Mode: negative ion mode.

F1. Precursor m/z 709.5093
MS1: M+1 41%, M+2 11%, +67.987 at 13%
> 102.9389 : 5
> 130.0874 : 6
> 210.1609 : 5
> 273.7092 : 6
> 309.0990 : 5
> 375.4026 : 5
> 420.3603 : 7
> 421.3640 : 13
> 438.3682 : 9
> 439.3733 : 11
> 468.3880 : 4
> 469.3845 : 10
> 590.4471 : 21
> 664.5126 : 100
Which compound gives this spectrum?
Formula candidates: C38H69N4O8-, score 0.08. tR 3.6 min. Collision energy 35.

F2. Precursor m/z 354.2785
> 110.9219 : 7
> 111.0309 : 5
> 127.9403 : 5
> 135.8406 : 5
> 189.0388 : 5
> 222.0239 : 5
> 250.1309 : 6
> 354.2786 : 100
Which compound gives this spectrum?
Composition C24H36NO-; not identified further. A better scan would help confirm this. tR 3.7 min. Collision energy 35.

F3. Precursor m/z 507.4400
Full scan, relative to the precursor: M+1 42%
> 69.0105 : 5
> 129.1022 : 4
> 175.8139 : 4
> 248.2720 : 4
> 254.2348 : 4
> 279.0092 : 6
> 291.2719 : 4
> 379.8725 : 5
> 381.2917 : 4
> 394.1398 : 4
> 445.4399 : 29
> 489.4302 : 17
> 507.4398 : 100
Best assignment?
Tentative composition C32H59O4-. Estimated probability 0.68. tR 3.6 min. Collision energy 35.
Fragment ions: 445.4399 C31H57O-; 489.4302 C32H57O3-; 507.4398 precursor

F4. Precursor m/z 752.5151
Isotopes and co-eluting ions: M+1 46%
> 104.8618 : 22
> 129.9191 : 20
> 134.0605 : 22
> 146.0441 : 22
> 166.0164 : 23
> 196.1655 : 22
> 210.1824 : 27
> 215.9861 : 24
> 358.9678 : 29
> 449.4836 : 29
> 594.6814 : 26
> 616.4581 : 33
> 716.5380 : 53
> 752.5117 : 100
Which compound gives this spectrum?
Neutral losses: HCl to 716.5380. tR 3.6 min. Collision energy 35.

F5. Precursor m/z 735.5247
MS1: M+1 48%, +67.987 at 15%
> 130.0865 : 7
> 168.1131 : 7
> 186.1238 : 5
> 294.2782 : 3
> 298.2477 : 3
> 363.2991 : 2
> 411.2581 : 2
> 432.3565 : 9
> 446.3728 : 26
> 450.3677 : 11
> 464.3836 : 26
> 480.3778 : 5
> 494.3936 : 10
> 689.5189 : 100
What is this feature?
Neutral losses: CH2O2 to 689.5189. Formula candidates: C40H71N4O8-, score 0.11. tR 3.7 min. Collision energy 35.

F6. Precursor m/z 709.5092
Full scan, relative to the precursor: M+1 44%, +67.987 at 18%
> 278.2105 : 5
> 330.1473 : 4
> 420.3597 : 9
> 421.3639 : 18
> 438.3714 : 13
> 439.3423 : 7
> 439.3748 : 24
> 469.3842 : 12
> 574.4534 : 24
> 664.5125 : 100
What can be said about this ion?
Formula candidates: C38H69N4O8-, score 0.14. tR 3.7 min. Collision energy 35.

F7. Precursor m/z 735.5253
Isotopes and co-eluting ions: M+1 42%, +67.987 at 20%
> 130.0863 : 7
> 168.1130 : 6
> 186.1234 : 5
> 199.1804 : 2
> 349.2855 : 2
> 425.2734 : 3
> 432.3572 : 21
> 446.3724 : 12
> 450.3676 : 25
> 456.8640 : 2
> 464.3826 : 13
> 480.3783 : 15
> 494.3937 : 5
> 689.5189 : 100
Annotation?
Tentative composition C40H71N4O8-. Estimated probability 0.67. tR 3.7 min. Collision energy 35.
Fragment ions: 130.0863 C6H12NO2-; 168.1130 C8H14N3O-; 186.1234 C8H16N3O2-; 432.3572 C26H46N3O2-; 446.3724 C27H48N3O2-; 450.3676 C26H48N3O3-; 464.3826 C27H50N3O3-; 689.5189 C39H69N4O6-

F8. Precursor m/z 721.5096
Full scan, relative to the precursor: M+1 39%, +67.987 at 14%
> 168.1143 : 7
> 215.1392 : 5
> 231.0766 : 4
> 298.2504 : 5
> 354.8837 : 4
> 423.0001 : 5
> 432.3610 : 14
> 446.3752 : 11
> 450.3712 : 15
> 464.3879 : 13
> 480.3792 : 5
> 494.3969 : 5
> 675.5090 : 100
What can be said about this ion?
Tentative composition C39H69N4O8-. A better scan would help confirm this. Estimated probability 0.75. tR 3.6 min. Collision energy 35.
Fragment ions: 168.1143 C8H14N3O-; 215.1392 C10H19N2O3-; 432.3610 C26H46N3O2-; 446.3752 C27H48N3O2-; 675.5090 C38H67N4O6-

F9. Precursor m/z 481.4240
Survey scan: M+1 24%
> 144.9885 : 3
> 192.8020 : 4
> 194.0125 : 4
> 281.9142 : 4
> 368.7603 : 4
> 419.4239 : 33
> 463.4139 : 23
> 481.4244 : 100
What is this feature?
Tentative composition C30H57O4-. Estimated probability 0.70. tR 3.7 min. Collision energy 35.
Ranked candidates for C30H58O4 [M-H]-: 0.23 Equisetolic acid, O=C(O)CCCCCCCCCCCCCCCCCCCCCCCCCCCCC(=O)O; 0.16 13,14-Dimethyloctacosanedioic acid, CC(CCCCCCCCCCCCCC(=O)O)C(C)CCCCCCCCCCCC(=O)O; 0.06 2-ethyl-2,3-dihexylhexadecanedioic acid, CCCCCCC(CCCCCCCCCCCCC(=O)O)C(CC)(CCCCCC)C(=O)O; 0.55 other
Fragment ions: 419.4239 C29H55O-; 463.4139 C30H55O3-; 481.4244 precursor

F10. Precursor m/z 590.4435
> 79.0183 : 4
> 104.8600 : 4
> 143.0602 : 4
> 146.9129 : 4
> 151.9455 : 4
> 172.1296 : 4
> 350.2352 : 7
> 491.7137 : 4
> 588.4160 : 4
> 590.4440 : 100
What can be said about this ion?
Composition C32H64NO6S-; not identified further. A better scan would help confirm this. tR 3.7 min. Collision energy 35.

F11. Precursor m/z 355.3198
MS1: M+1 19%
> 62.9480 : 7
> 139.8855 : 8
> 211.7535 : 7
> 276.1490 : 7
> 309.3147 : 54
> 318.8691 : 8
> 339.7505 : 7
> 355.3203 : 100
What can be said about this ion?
Tentative composition C22H43O3-. Estimated probability 0.65. tR 3.7 min. Collision energy 35.
Fragment ions: 309.3147 C21H41O-; 355.3203 precursor

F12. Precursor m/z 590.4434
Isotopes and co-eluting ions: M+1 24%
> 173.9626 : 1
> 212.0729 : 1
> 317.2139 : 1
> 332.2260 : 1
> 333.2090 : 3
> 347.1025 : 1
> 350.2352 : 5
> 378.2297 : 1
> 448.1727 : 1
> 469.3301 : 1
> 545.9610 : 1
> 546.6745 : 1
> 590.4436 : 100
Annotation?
[M-H]- of C32H65NO6S; a weak lead is CC(C)CCCCCCCCCCCC(O)C(CS(=O)(=O)O)NC(=O)C(O)CCCCCCCCCCC(C)C or something close to it. Class: Fatty Acyls. Estimated probability 0.51. tR 3.7 min. Collision energy 35.
Ranked candidates for C32H65NO6S [M-H]-: 0.44 CC(C)CCCCCCCCCCCC(O)C(CS(=O)(=O)O)NC(=O)C(O)CCCCCCCCCCC(C)C; 0.23 CCCCCCCCCCCCCCC(O)C(CS(=O)(=O)O)NC(=O)C(O)CCCCCCCCCCCCC; 0.33 other
Fragment ions: 332.2260 C17H34NO3S-; 333.2090 C17H33O4S-; 350.2352 C17H36NO4S-; 378.2297 C18H36NO5S-; 590.4436 precursor

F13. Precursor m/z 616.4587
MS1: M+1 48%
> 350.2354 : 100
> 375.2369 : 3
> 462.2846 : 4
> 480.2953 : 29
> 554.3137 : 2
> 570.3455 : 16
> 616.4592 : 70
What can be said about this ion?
Formula candidates: C37H62NO6-, score 0.25. tR 3.7 min. Collision energy 35.

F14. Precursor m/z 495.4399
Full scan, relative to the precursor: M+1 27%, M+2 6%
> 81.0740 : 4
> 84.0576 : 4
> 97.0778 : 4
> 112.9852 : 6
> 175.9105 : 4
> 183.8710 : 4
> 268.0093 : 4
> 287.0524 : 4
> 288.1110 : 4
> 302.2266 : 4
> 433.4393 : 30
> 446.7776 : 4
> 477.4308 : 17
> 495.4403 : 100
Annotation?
Neutral losses: H2O to 477.4308. Formula candidates: C31H59O4-, score 0.76. Top candidate: [M-H]- of C31H60O4. Assuming C31H59O4-: fragments: 477.4308 C31H57O3-, 433.4393 C30H57O-. tR 3.7 min. Collision energy 35.

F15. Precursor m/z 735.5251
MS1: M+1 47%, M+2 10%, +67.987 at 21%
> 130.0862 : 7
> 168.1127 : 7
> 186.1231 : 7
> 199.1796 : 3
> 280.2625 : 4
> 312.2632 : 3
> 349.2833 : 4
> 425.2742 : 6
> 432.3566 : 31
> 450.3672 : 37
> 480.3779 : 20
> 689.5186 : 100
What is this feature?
Tentative composition C40H71N4O8-. Estimated probability 0.67. tR 3.6 min. Collision energy 35.
Fragment ions: 130.0862 C6H12NO2-; 168.1127 C8H14N3O-; 186.1231 C8H16N3O2-; 425.2742 C21H37N4O5-; 432.3566 C26H46N3O2-; 450.3672 C26H48N3O3-; 480.3779 C27H50N3O4-; 689.5186 C39H69N4O6-

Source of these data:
Organism: Homo sapiens
Acquired on: Obitrap ID-X Tribrid
Study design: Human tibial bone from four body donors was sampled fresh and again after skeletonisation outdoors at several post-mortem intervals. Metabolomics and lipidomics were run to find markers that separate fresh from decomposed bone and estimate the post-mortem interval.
Run details: time: 219 days post-mortem; clinical group: deceased body donor; decomposition stage: Skeletonised; material: tibial bone; method: HILIC, negative ESI, metabolomics
Study: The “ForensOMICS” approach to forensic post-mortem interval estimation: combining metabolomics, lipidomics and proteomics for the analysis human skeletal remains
